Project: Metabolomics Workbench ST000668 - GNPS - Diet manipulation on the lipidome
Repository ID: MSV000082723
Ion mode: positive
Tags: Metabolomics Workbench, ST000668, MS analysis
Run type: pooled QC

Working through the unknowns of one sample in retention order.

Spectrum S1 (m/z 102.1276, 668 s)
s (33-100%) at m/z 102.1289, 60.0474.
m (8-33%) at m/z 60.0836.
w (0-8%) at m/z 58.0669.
Best ion formula, uncertain: C6H16N+. May be an in-source fragment.

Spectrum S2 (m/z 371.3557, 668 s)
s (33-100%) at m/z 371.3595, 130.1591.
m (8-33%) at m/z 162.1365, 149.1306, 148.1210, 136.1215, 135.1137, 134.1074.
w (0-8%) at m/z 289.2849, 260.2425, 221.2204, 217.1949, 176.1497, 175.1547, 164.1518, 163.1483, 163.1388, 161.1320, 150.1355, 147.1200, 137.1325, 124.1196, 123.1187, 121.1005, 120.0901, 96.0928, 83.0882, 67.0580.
Small ions: 161.1320 C12H17+, 130.1591 C8H20N+, 121.1005 C9H13+.

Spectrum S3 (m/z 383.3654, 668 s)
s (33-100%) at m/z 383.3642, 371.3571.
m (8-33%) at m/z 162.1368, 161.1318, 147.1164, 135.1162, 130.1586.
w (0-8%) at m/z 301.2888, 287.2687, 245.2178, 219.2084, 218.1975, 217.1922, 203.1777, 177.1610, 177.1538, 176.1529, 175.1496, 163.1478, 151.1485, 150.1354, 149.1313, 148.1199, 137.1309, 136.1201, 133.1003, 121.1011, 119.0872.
Small ions: 163.1478 C12H19+, 161.1318 C12H17+, 147.1164 C11H15+, 135.1162 C10H15+, 130.1586 C8H20N+.

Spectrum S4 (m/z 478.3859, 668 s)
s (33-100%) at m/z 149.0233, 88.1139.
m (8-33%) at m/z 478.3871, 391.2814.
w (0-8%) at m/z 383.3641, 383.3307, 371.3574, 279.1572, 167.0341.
Best ion formula, uncertain: C29H52NO4+. Some main peaks are unassigned, so the spectrum may be mixed.

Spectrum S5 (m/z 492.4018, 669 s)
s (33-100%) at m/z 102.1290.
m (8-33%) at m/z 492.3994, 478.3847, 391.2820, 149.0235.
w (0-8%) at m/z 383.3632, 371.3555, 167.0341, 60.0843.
Best ion formula, uncertain: C30H54NO4+. The call may need more than this one scan.

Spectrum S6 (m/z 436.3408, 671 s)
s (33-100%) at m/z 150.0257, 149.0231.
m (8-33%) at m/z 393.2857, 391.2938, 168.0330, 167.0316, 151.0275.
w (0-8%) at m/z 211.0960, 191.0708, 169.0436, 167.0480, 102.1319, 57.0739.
Best ion formula, uncertain: C26H46NO4+. The call may need more than this one scan.

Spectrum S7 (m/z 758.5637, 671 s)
s (33-100%) at m/z 758.5656 [C42H81NO8P+ precursor], 369.3507 [C27H45+].
m (8-33%) at m/z 656.6266, 184.0727 [C5H15NO4P+].
Likely the lipid PC 34:2 (C42H80NO8P, [M+H]+).

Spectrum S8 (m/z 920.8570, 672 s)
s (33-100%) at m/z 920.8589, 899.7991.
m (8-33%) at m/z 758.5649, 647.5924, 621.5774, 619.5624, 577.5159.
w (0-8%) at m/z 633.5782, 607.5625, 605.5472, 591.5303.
Best ion formula, uncertain: C58H114NO6+.

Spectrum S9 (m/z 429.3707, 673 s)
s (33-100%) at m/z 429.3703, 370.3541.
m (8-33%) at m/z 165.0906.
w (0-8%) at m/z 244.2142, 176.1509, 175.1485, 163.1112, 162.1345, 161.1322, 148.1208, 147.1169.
Ion formula C29H49O2+; adduct and structure open. This scan alone may not settle the call. Some main peaks are unassigned, so the spectrum may be mixed.

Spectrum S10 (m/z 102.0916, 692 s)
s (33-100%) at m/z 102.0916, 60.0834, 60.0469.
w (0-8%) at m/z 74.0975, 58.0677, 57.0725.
Best ion formula, uncertain: C5H12NO+.

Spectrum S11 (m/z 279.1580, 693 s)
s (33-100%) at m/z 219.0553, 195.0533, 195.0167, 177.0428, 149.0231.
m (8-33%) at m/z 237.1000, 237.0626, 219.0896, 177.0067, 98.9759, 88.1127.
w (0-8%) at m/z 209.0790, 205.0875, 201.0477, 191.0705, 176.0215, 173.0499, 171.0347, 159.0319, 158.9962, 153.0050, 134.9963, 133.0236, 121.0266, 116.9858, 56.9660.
Ion C16H23O4+, likely [M+H]+ of C16H22O4; structure open. Some main peaks are unassigned, so the spectrum may be mixed.

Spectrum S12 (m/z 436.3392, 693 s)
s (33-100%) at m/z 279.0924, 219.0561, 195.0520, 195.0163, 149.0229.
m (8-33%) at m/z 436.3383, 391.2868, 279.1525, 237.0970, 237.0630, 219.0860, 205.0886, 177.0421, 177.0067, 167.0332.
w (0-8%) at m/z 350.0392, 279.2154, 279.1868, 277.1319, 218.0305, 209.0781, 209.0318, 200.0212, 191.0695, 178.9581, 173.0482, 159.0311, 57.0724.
Ion formula C26H46NO4+; adduct and structure open. This scan alone may not settle the call.

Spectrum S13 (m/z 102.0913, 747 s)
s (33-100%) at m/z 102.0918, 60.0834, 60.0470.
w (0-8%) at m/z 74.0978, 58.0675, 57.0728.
Best ion formula, uncertain: C5H12NO+.

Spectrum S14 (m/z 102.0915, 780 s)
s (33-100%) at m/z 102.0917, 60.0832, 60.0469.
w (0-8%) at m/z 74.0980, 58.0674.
Best ion formula, uncertain: C5H12NO+.

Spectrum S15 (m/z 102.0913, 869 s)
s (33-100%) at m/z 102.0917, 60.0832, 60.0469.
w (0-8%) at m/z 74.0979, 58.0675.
Best ion formula, uncertain: C5H12NO+.
